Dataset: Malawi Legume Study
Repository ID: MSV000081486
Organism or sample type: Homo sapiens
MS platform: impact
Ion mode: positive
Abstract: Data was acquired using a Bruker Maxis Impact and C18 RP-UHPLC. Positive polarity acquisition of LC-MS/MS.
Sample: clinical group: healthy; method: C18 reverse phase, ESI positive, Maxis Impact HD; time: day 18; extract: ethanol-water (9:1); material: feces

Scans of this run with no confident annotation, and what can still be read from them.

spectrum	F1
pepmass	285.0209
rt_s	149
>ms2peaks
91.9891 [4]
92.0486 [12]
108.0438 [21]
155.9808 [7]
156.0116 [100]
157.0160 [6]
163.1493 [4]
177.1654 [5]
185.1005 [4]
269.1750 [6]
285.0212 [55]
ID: [M+H]+ of C10H9ClN4O2S; best candidate, uncertain: Sulfachloropyridazine, Nc1ccc(S(=O)(=O)Nc2ccc(Cl)nn2)cc1. Class: Benzene and substituted derivatives. This scan alone may not settle the call.
Peaks:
m/z 91.9891 C2H3ClNO+
m/z 108.0438 C6H6NO+
m/z 156.0116 C6H6NO2S+
m/z 285.0212 precursor
Possible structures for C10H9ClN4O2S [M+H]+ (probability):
Sulfachloropyridazine, Nc1ccc(S(=O)(=O)Nc2ccc(Cl)nn2)cc1: 0.52
Sulfaclozine, Nc1ccc(S(=O)(=O)Nc2cncc(Cl)n2)cc1: 0.34
sulfachlorpyrazine, Nc1ccc(S(=O)(=O)Nc2cnc(Cl)cn2)cc1: 0.03
not listed: 0.11

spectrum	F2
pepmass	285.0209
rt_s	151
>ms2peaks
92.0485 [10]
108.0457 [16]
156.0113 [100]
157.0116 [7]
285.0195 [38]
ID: [M+H]+ of C10H9ClN4O2S; best candidate, uncertain: Sulfachloropyridazine, Nc1ccc(S(=O)(=O)Nc2ccc(Cl)nn2)cc1. This scan alone may not settle the call.
Peaks:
m/z 156.0113 C6H6NO2S+
m/z 285.0195 precursor
Possible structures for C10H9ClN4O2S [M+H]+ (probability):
Sulfachloropyridazine, Nc1ccc(S(=O)(=O)Nc2ccc(Cl)nn2)cc1: 0.54
Sulfaclozine, Nc1ccc(S(=O)(=O)Nc2cncc(Cl)n2)cc1: 0.33
sulfachlorpyrazine, Nc1ccc(S(=O)(=O)Nc2cnc(Cl)cn2)cc1: 0.03
not listed: 0.10

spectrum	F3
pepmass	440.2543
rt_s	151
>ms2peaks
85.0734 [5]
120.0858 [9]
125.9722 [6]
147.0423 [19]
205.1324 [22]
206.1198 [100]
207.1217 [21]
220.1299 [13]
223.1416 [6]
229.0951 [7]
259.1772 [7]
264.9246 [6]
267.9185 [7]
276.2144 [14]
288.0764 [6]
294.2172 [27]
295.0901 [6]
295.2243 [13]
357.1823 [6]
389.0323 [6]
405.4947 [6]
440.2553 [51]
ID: Ion C25H34N3O4+, likely [M+H]+ of C25H33N3O4; structure open.

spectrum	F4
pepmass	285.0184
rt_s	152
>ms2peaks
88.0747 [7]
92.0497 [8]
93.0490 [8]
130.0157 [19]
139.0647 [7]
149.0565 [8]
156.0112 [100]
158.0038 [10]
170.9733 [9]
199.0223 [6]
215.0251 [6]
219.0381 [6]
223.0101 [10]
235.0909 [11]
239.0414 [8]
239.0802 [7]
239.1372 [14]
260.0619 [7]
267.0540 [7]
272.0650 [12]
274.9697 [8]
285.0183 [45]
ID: Ranked ion formulas (unconfirmed): C10H9N2O6S+ (score 0.18, explains 43%). Low-mass fragments fit 92.0497 C6H6N+.

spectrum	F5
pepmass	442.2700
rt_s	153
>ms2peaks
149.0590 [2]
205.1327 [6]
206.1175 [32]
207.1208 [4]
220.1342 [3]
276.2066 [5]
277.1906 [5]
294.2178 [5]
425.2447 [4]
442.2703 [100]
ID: Ion C25H36N3O4+, likely [M+H]+ of C25H35N3O4; structure open. Class: Phenols.
Peaks:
m/z 206.1175 C12H16NO2+
m/z 220.1342 C13H18NO2+
m/z 276.2066 C16H26N3O+
m/z 277.1906 C16H25N2O2+
m/z 294.2178 C16H28N3O2+
m/z 425.2447 C25H33N2O4+ (loss of NH3)
m/z 442.2703 precursor
Possible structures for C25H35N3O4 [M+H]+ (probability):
NCCCCN(CCCNC(=O)CCc1ccc(O)cc1)C(=O)CCc1ccc(O)cc1 (in silico): 0.11
O=C(CCc1ccc(O)cc1)NCCCCNCCCNC(=O)CCc1ccc(O)cc1 (in silico): 0.05
not listed: 0.84

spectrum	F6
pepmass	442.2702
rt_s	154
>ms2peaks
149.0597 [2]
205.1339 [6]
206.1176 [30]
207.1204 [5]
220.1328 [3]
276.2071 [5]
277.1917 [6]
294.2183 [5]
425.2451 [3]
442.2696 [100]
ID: Ion C25H36N3O4+, likely [M+H]+ of C25H35N3O4; structure open. Class: Phenols.
Peaks:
m/z 149.0597 C9H9O2+
m/z 205.1339 C12H17N2O+
m/z 206.1176 C12H16NO2+
m/z 220.1328 C13H18NO2+
m/z 276.2071 C16H26N3O+
m/z 277.1917 C16H25N2O2+
m/z 294.2183 C16H28N3O2+
m/z 425.2451 C25H33N2O4+ (loss of NH3)
m/z 442.2696 precursor
Possible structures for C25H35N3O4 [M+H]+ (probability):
NCCCCN(CCCNC(=O)CCc1ccc(O)cc1)C(=O)CCc1ccc(O)cc1 (in silico): 0.11
O=C(CCc1ccc(O)cc1)NCCCCNCCCNC(=O)CCc1ccc(O)cc1 (in silico): 0.05
not listed: 0.84

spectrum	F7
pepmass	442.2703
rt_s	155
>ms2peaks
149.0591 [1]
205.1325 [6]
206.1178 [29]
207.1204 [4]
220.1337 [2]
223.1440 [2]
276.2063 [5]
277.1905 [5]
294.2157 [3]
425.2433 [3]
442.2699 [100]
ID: Ion C25H36N3O4+, likely [M+H]+ of C25H35N3O4; structure open. Class: Phenols.
Peaks:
m/z 206.1178 C12H16NO2+
m/z 220.1337 C13H18NO2+
m/z 223.1440 C12H19N2O2+
m/z 276.2063 C16H26N3O+
m/z 277.1905 C16H25N2O2+
m/z 425.2433 C25H33N2O4+ (loss of NH3)
m/z 442.2699 precursor
Possible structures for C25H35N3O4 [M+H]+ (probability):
NCCCCN(CCCNC(=O)CCc1ccc(O)cc1)C(=O)CCc1ccc(O)cc1 (in silico): 0.11
O=C(CCc1ccc(O)cc1)NCCCCNCCCNC(=O)CCc1ccc(O)cc1 (in silico): 0.05
not listed: 0.84

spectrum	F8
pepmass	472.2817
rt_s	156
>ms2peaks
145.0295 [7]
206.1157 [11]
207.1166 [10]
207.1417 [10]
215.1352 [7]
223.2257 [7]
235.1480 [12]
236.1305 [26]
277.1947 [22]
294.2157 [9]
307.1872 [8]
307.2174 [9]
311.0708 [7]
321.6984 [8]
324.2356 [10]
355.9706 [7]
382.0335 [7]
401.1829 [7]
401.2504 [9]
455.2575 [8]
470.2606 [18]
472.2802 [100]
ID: Tentative composition C26H38N3O5+. This scan alone may not settle the call.

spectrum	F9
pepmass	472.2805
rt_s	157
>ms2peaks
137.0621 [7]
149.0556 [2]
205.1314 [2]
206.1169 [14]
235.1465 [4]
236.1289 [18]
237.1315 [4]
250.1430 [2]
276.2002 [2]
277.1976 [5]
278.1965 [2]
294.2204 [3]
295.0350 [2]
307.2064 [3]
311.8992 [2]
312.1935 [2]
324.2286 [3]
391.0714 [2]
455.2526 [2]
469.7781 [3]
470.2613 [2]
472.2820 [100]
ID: The ion is C26H38N3O5+. This scan alone may not settle the call.

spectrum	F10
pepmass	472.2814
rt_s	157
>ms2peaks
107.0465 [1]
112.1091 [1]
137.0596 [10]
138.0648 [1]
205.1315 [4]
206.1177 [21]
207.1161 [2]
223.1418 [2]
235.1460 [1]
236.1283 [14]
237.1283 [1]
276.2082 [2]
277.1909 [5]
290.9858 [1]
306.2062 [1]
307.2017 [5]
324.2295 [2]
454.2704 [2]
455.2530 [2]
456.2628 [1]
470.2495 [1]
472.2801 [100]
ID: Tentative composition C26H38N3O5+.
Peaks:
m/z 137.0596 C8H9O2+
m/z 206.1177 C12H16NO2+
m/z 236.1283 C13H18NO3+
m/z 237.1283 C17H17O+
m/z 276.2082 C16H26N3O+
m/z 277.1909 C16H25N2O2+
m/z 306.2062 C18H28NO3+
m/z 307.2017 C17H27N2O3+
m/z 324.2295 C17H30N3O3+
m/z 454.2704 C26H36N3O4+ (loss of H2O)
m/z 455.2530 C26H35N2O5+ (loss of NH3)
m/z 472.2801 precursor
Possible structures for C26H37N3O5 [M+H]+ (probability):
COc1cc(CCC(=O)NCCCN(CCCCN)C(=O)CCc2ccc(O)cc2)ccc1O (in silico): 0.07
COc1cc(CCC(=O)NCCCCNCCCNC(=O)CCc2ccc(O)cc2)ccc1O (in silico): 0.03
not listed: 0.90

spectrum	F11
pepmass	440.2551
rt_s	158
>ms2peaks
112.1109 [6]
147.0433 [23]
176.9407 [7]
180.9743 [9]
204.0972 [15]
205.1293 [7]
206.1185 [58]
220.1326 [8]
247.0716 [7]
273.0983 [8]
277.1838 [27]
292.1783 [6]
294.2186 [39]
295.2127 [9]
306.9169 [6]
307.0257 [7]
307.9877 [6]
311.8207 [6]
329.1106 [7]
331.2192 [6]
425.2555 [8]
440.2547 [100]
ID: Tentative composition C25H34N3O4+.
Peaks:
m/z 206.1185 C12H16NO2+
m/z 220.1326 C13H18NO2+
m/z 247.0716 C12H11N2O4+
m/z 277.1838 C20H23N+•
m/z 292.1783 C16H24N2O3+•
m/z 294.2186 C16H28N3O2+
m/z 440.2547 precursor
Possible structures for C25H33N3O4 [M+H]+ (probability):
O=C(C=Cc1ccc(O)cc1)NCCCCNCCCNC(=O)CCc1ccc(O)cc1 (in silico): 0.13
not listed: 0.87

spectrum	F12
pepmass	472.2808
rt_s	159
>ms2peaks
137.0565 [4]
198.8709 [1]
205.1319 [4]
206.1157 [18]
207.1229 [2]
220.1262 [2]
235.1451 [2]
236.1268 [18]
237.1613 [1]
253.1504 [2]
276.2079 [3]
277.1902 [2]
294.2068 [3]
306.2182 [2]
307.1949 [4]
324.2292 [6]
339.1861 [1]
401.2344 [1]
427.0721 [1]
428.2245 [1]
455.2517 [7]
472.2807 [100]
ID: Tentative composition C26H38N3O5+. This scan alone may not settle the call.
Peaks:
m/z 137.0565 C3H9N2O4+
m/z 207.1229 C9H19O5+
m/z 235.1451 C13H19N2O2+
m/z 237.1613 C13H21N2O2+
m/z 276.2079 C16H26N3O+
m/z 294.2068 C17H28NO3+
m/z 306.2182 C17H28N3O2+
m/z 307.1949 C21H25NO+•
m/z 324.2292 C17H30N3O3+
m/z 339.1861 C24H23N2+
m/z 401.2344 C24H33O5+ (loss of C2H5N3)
m/z 472.2807 precursor

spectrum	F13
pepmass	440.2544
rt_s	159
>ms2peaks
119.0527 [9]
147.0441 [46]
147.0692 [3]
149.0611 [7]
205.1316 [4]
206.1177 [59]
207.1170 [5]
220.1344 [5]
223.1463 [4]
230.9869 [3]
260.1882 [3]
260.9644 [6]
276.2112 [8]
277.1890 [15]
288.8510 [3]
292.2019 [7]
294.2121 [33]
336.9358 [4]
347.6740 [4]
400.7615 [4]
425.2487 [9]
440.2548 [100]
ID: Ion C25H34N3O4+, likely [M+H]+ of C25H33N3O4; structure open. This scan alone may not settle the call.
Peaks:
m/z 147.0441 C9H7O2+
m/z 206.1177 C12H16NO2+
m/z 207.1170 C16H15+
m/z 220.1344 C13H18NO2+
m/z 292.2019 C16H26N3O2+
m/z 440.2548 precursor
Possible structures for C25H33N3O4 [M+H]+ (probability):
O=C(C=Cc1ccc(O)cc1)NCCCCNCCCNC(=O)CCc1ccc(O)cc1 (in silico): 0.11
NCCCCN(CCCNC(=O)CCc1ccc(O)cc1)C(=O)C=Cc1ccc(O)cc1 (in silico): 0.06
NCCCNCCCCN(C(=O)C=Cc1ccc(O)cc1)C(=O)CCc1ccc(O)cc1 (in silico): 0.03
not listed: 0.80

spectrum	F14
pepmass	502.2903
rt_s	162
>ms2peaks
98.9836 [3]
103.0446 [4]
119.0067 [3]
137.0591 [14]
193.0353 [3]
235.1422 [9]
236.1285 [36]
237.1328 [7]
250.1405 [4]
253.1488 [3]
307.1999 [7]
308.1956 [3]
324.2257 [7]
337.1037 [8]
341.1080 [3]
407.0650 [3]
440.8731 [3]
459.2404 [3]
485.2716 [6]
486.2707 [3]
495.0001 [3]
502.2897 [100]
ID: Tentative composition C27H40N3O6+. This scan alone may not settle the call.
Peaks:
m/z 137.0591 C8H9O2+
m/z 236.1285 C13H18NO3+
m/z 250.1405 C9H20N3O5+
m/z 502.2897 precursor

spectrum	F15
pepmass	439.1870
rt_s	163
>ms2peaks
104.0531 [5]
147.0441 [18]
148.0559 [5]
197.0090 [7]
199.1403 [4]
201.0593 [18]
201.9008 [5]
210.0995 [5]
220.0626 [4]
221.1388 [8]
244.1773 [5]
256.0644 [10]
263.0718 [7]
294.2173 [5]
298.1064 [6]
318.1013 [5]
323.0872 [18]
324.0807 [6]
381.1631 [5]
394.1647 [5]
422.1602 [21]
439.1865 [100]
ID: Tentative composition C24H27N2O6+.

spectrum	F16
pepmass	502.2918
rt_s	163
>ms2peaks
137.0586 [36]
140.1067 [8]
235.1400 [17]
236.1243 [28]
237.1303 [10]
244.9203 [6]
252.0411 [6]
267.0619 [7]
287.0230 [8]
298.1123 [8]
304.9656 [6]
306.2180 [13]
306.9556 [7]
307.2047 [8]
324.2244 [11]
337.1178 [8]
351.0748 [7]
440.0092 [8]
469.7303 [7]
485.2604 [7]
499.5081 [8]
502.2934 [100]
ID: Tentative composition C27H40N3O6+.

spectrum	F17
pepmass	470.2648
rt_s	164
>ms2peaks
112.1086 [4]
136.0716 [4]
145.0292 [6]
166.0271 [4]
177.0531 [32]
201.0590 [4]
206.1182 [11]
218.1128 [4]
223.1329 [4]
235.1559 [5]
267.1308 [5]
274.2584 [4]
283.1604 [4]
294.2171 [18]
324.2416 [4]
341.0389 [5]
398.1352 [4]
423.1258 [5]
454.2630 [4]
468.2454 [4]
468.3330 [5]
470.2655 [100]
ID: Tentative composition C26H36N3O5+.

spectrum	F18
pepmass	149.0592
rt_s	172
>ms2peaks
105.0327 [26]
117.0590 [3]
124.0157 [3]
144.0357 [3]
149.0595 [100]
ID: Tentative composition C9H9O2+. This scan alone may not settle the call.
Peaks:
m/z 105.0327 C7H5O+ (loss of C2H4O)
m/z 149.0595 precursor
Possible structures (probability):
Cinnamic acid, O=C(O)C=Cc1ccccc1 as [M+H]+: 0.19
Vinyl benzoate, C=COC(=O)c1ccccc1 as [M+H]+: 0.07
2-Hydroxyethyl benzoate, O=C(OCCO)c1ccccc1 as [M+H-H2O]+: 0.04
2-phenyl-1,3-dioxolan-2-ol, OC1(c2ccccc2)OCCO1 as [M+H-H2O]+: 0.03
not listed: 0.67

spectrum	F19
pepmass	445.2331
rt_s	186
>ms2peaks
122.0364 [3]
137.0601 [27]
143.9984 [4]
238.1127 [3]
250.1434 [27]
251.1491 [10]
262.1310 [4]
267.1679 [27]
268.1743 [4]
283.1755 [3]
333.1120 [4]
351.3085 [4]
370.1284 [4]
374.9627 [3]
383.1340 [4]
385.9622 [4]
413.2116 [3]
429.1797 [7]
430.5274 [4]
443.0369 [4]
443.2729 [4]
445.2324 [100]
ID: Tentative composition C24H33N2O6+.
Peaks:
m/z 122.0364 C7H6O2+•
m/z 137.0601 C8H9O2+
m/z 250.1434 C14H20NO3+
m/z 262.1310 C14H18N2O3+•
m/z 445.2324 precursor
Possible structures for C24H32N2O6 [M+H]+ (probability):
JBIR-94, COc1cc(CCC(=O)NCCCCNC(=O)CCc2ccc(O)c(OC)c2)ccc1O: 0.40
not listed: 0.60

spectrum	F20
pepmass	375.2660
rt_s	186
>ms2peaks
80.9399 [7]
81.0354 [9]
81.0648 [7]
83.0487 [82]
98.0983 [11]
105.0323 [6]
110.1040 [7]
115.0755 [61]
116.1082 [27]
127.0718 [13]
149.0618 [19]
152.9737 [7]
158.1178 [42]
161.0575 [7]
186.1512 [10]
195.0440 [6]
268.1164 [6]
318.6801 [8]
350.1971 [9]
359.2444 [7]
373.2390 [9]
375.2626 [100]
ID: Ranked ion formulas (unconfirmed): C22H35N2O3+ (score 0.09, explains 38%). Low-mass fragments fit 158.1178 C8H16NO2+, 115.0755 C6H11O2+.

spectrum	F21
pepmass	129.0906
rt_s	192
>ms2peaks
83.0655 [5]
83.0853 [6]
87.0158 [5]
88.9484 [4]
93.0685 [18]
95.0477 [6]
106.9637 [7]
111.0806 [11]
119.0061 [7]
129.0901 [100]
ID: The ion is C7H13O2+. This scan alone may not settle the call.

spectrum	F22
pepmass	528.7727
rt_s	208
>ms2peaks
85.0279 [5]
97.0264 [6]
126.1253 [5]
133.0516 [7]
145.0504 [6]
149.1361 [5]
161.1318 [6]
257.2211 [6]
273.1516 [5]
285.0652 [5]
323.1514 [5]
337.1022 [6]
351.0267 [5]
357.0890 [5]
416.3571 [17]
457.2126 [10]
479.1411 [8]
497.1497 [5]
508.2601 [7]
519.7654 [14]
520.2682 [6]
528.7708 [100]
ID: Low-mass fragments fit 85.0279 C4H5O2+.
